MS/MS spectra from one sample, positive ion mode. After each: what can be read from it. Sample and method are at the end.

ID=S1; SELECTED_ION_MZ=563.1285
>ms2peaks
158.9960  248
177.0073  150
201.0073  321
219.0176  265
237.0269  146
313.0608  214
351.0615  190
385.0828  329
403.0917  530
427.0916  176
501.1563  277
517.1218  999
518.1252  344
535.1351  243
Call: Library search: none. No formula scored well. Neutral losses: CO to 535.1351, CH2O2 to 517.1218. RT = 190 s

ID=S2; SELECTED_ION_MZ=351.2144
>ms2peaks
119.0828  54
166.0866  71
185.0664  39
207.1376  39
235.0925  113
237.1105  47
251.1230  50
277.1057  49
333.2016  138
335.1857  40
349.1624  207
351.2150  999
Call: Best ion formula, uncertain: C18H32NaO5+. This ion alone may not settle the call. RT = 266 s

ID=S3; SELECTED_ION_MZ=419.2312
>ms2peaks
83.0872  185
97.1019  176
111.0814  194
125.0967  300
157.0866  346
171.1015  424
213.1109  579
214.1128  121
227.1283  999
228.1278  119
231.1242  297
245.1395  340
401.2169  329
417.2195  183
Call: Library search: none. No formula scored well. Fragments with one fitting formula: 111.0814 C7H11O+, 97.1019 C7H13+. RT = 312 s

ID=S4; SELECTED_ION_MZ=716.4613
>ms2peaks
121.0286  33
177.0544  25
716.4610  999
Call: [M+NH4]+ of C34H66O12S; probably CCCCCCCCC=CCCCCCCCCOCCOCCOCCOCCOCCOCCOCCOC(=O)CS(=O)(=O)O or a near isomer. A better scan would help confirm this. RT = 531 s.
Ranked candidates for C34H66O12S [M+NH4]+: CCCCCCCCC=CCCCCCCCCOCCOCCOCCOCCOCCOCCOCCOC(=O)CS(=O)(=O)O (72%) | something else (28%)
Fragment ions: 121.0286 C7H5O2+ | 177.0544 C10H9O3+ | 716.4610 precursor

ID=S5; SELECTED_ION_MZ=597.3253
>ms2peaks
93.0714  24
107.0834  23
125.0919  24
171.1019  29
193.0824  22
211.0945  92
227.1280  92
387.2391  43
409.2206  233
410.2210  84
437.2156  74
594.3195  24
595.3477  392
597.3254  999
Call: Composition C29H50NaO11+; not identified further. Likely class: Glycerolipids. RT = 379 s.
Fragment ions: 171.1019 C9H15O3+ | 193.0824 C9H14NaO3+ | 211.0945 C9H16NaO4+ | 227.1280 C12H19O4+ | 387.2391 C20H35O7+ | 437.2156 C21H34NaO8+ | 597.3254 precursor

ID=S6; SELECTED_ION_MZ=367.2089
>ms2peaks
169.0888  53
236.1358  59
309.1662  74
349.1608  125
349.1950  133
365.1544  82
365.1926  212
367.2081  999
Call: Best ion formula, uncertain: C18H32NaO6+. A better scan would help confirm this. RT = 244 s

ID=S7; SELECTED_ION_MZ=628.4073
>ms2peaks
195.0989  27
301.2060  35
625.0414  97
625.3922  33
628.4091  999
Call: Best ion formula, uncertain: C30H62NO10S+. A better scan would help confirm this. RT = 536 s

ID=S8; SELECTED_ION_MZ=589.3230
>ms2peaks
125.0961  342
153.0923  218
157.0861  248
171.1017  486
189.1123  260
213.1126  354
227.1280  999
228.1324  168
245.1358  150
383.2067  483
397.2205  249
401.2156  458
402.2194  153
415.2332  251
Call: Best ion formula, uncertain: C29H49O12+. RT = 372 s.
Fragment ions: 125.0961 C8H13O+ | 153.0923 C9H13O2+ | 157.0861 C8H13O3+ | 171.1017 C9H15O3+ | 189.1123 C9H17O4+ | 213.1126 C11H17O4+ | 227.1280 C12H19O4+ | 383.2067 C20H31O7+ | 397.2205 C21H33O7+ | 401.2156 C20H33O8+ | 415.2332 C21H35O8+

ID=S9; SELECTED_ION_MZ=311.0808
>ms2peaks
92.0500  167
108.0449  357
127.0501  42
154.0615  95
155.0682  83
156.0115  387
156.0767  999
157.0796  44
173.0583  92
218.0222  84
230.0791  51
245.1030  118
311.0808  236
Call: Likely Sulfadimethoxine, COc1cc(NS(=O)(=O)c2ccc(N)cc2)nc(OC)n1 (C12H14N4O4S, [M+H]+). Likely class: Benzene and substituted derivatives. RT = 267 s.
Ranked candidates for C12H14N4O4S [M+H]+: Sulfadimethoxine, COc1cc(NS(=O)(=O)c2ccc(N)cc2)nc(OC)n1 (79%) | sulphamoprine, COc1cc(OC)nc(NS(=O)(=O)c2ccc(N)cc2)n1 (9%) | Sulfadoxine, COc1ncnc(NS(=O)(=O)c2ccc(N)cc2)c1OC (5%) | something else (7%)
Fragment ions: 92.0500 C6H6N+ (piece *c1ccc(N)cc1) | 108.0449 C6H6NO+ | 127.0501 C5H7N2O2+ | 154.0615 C6H8N3O2+ (piece *Nc1cc(OC)nc(OC)n1) | 156.0115 C6H6NO2S+ (piece *S(=O)(=O)c1ccc(N)cc1) | 156.0767 C6H10N3O2+ (piece *Nc1cc(OC)nc(OC)n1) | 218.0222 C6H8N3O4S+ (piece *S(=O)(=O)Nc1cc(OC)nc(OC)n1) | 245.1030 C12H13N4O2+ (loss of H2O2S) | 311.0808 precursor

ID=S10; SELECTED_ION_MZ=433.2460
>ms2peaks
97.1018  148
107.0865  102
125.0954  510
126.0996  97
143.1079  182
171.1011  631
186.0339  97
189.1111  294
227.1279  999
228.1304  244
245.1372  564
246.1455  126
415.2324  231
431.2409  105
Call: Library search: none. Tentative formulas, best first: C22H33N4O5+ 0.11. Fragments with one fitting formula: 143.1079 C8H15O2+, 107.0865 C8H11+, 97.1018 C7H13+. RT = 325 s

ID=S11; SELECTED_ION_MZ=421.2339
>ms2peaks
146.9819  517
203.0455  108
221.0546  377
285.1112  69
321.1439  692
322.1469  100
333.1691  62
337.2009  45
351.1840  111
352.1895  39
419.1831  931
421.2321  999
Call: Ion C18H39NaO7P+, likely [M+Na]+ of C18H39O7P; structure open. Likely class: Organic phosphoric acids and derivatives. RT = 441 s.
Ranked candidates for C18H39O7P [M+Na]+: Tri(butoxyethyl)phosphate, CCCCOCCOP(=O)(OCCOCCCC)OCCOCCCC (16%) | something else (84%)
Fragment ions: 146.9819 C2H5NaO4P+ | 221.0546 C6H15NaO5P+ | 285.1112 C10H22O7P+ | 321.1439 C12H27NaO6P+ | 421.2321 precursor

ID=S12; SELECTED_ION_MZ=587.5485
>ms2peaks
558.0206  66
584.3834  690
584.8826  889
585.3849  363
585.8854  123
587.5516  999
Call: Best ion formula, uncertain: C36H72N2NaO2+. This ion alone may not settle the call. Some main peaks are unassigned, so the spectrum may be mixed. RT = 538 s

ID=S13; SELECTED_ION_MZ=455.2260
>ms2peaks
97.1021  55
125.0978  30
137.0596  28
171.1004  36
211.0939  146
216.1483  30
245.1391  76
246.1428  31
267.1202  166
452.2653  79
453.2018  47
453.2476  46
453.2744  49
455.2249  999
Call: Best ion formula, uncertain: C21H36NaO9+. RT = 325 s.
Fragment ions: 97.1021 C7H13+ | 137.0596 C8H9O2+ | 211.0939 C9H16NaO4+ | 245.1391 C12H21O5+ | 267.1202 C12H20NaO5+ | 455.2249 precursor

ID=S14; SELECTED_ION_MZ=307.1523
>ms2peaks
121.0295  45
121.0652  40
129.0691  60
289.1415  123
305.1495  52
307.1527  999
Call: Best ion formula, uncertain: C15H24NaO5+. A better scan would help confirm this. RT = 244 s.
Fragment ions: 121.0295 C7H5O2+ | 121.0652 C8H9O+ | 129.0691 C10H9+ | 289.1415 C15H22NaO4+ (loss of H2O)

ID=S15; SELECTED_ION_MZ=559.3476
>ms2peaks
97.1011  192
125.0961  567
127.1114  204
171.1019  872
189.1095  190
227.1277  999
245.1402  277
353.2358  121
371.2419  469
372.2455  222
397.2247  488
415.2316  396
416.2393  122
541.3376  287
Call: Best ion formula, uncertain: C29H51O10+. RT = 456 s.
Fragment ions: 97.1011 C7H13+ | 125.0961 C8H13O+ | 127.1114 C8H15O+ | 171.1019 C9H15O3+ | 227.1277 C12H19O4+ | 245.1402 C12H21O5+ | 371.2419 C20H35O6+ | 397.2247 C21H33O7+ | 415.2316 C21H35O8+ | 416.2393 C21H36O8+• | 541.3376 C29H49O9+ (loss of H2O)

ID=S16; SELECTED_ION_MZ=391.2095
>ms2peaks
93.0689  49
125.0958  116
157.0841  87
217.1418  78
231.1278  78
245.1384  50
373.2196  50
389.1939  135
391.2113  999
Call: Best ion formula, uncertain: C20H32NaO6+. A better scan would help confirm this. RT = 299 s

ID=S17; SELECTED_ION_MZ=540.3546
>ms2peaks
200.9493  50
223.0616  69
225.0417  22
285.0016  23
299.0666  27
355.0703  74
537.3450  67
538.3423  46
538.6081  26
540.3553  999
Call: Likely siloxane background ion. RT = 540 s

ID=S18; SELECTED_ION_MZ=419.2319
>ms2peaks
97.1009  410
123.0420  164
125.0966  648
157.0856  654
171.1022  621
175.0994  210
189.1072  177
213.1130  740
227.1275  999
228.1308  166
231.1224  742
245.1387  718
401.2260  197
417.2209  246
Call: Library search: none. No formula scored well. Fragments with one fitting formula: 97.1009 C7H13+. RT = 309 s

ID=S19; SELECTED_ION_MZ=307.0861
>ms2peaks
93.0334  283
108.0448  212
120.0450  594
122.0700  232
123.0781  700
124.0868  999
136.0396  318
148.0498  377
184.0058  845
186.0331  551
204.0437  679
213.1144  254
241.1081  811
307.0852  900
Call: Likely Cc1cc(C)nc(NS(=O)(=O)c2ccc(NC=O)cc2)n1 (C13H14N4O3S, [M+H]+). Likely class: Benzene and substituted derivatives. RT = 199 s.
Ranked candidates for C13H14N4O3S [M+H]+: Cc1cc(C)nc(NS(=O)(=O)c2ccc(NC=O)cc2)n1 (72%) | something else (28%)
Fragment ions: 93.0334 C6H5O+ | 108.0448 C6H6NO+ | 120.0450 C7H6NO+ (piece *c1ccc(NC=O)cc1) | 123.0781 C6H9N3+• | 124.0868 C6H10N3+ (piece *Nc1nc(C)cc(C)n1) | 136.0396 C7H6NO2+ | 148.0498 C7H6N3O+ | 184.0058 C7H6NO3S+ (piece *S(=O)(=O)c1ccc(NC=O)cc1) | 186.0331 C6H8N3O2S+ (piece *S(=O)(=O)Nc1nc(C)cc(C)n1) | 204.0437 C6H10N3O3S+ | 213.1144 C12H13N4+ (loss of CH2O3S) | 241.1081 C13H13N4O+ (loss of H2O2S) | 307.0852 precursor

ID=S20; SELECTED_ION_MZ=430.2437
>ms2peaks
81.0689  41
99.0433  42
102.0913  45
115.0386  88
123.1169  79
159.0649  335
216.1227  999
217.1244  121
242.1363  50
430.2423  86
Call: Likely COC(=O)CCC(=O)OCCN1C(C)(C)CC(OC(=O)CCC(=O)OC)CC1(C)C (C21H35NO8, [M+H]+). Likely class: Carboxylic acids and derivatives. RT = 242 s.
Ranked candidates for C21H35NO8 [M+H]+: COC(=O)CCC(=O)OCCN1C(C)(C)CC(OC(=O)CCC(=O)OC)CC1(C)C (78%) | something else (22%)
Fragment ions: 81.0689 C6H9+ | 99.0433 C5H7O2+ | 102.0913 C5H12NO+ | 115.0386 C5H7O3+ (piece *C(=O)CCC(=O)OC) | 123.1169 C9H15+ | 159.0649 C7H11O4+ (piece *CCOC(=O)CCC(=O)OC) | 216.1227 C10H18NO4+ | 430.2423 precursor

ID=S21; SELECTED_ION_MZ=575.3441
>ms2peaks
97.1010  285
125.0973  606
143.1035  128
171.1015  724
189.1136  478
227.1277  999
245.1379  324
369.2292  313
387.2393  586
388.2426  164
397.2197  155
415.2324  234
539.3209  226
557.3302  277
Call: Best ion formula, uncertain: C29H51O11+. RT = 379 s.
Fragment ions: 97.1010 C7H13+ | 125.0973 C8H13O+ | 171.1015 C9H15O3+ | 189.1136 C9H17O4+ | 227.1277 C12H19O4+ | 245.1379 C12H21O5+ | 369.2292 C20H33O6+ | 387.2393 C20H35O7+ | 397.2197 C21H33O7+ | 415.2324 C21H35O8+ | 539.3209 C29H47O9+ (loss of 2 H2O) | 557.3302 C29H49O10+ (loss of H2O)

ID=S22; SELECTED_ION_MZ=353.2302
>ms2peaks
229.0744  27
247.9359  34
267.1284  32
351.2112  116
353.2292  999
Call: Best ion formula, uncertain: C18H34NaO5+. A better scan would help confirm this. RT = 316 s

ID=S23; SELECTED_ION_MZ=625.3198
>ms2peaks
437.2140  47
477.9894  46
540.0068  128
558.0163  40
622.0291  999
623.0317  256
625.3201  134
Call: Best ion formula, uncertain: C30H50NaO12+. A better scan would help confirm this. Some main peaks are unassigned, so the spectrum may be mixed. RT = 383 s

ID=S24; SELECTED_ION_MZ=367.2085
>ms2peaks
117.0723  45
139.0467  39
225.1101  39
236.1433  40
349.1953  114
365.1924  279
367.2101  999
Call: Best ion formula, uncertain: C18H32NaO6+. A better scan would help confirm this. RT = 246 s

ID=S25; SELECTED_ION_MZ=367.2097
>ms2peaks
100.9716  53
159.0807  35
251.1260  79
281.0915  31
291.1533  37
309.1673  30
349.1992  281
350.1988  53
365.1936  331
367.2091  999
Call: Best ion formula, uncertain: C18H32NaO6+. RT = 262 s

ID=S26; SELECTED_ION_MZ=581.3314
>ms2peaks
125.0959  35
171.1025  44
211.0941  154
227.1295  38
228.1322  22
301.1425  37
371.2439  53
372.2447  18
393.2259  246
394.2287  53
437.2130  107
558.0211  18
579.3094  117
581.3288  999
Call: Best ion formula, uncertain: C29H50NaO10+. RT = 454 s.
Fragment ions: 125.0959 C8H13O+ | 171.1025 C9H15O3+ | 211.0941 C9H16NaO4+ | 227.1295 C12H19O4+ | 371.2439 C20H35O6+ | 437.2130 C21H34NaO8+ | 581.3288 precursor

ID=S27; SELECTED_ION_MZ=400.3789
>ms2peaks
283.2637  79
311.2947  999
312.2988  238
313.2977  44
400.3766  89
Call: Best ion formula, uncertain: C24H50NO3+. RT = 501 s.
Ranked candidates for C24H50NO3 [M]+: 2-hydroxyethyl-dimethyl-(2-octadecanoyloxyethyl)azanium, CCCCCCCCCCCCCCCCCC(=O)OCC[N+](C)(C)CCO (45%) | something else (55%)
Fragment ions: 283.2637 C18H35O2+ | 311.2947 C20H39O2+ (loss of C4H11NO) | 400.3766 precursor

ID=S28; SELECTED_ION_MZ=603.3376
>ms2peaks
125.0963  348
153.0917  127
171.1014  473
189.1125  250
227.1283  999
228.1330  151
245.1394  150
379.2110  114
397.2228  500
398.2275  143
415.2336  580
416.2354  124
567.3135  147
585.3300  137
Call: Best ion formula, uncertain: C30H51O12+. RT = 384 s.
Fragment ions: 125.0963 C8H13O+ | 153.0917 C9H13O2+ | 171.1014 C9H15O3+ | 189.1125 C9H17O4+ | 227.1283 C12H19O4+ | 245.1394 C12H21O5+ | 379.2110 C21H31O6+ | 397.2228 C21H33O7+ | 415.2336 C21H35O8+ | 567.3135 C30H47O10+ (loss of 2 H2O) | 585.3300 C30H49O11+ (loss of H2O)

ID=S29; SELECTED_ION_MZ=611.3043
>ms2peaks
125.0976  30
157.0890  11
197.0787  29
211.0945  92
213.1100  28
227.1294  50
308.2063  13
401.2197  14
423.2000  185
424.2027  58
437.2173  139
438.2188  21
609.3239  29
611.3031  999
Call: Best ion formula, uncertain: C29H48NaO12+. RT = 372 s.
Fragment ions: 197.0787 C8H14NaO4+ | 211.0945 C9H16NaO4+ | 213.1100 C9H18NaO4+ | 227.1294 C12H19O4+ | 401.2197 C20H33O8+ | 611.3031 precursor

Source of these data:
Source: Homo sapiens
Acquired on: maXis
Preparation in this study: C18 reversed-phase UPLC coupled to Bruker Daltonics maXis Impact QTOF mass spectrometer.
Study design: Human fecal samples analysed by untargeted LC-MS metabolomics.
Material: feces
Method: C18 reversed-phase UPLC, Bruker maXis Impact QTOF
Dataset: ONR - Human- QTOF
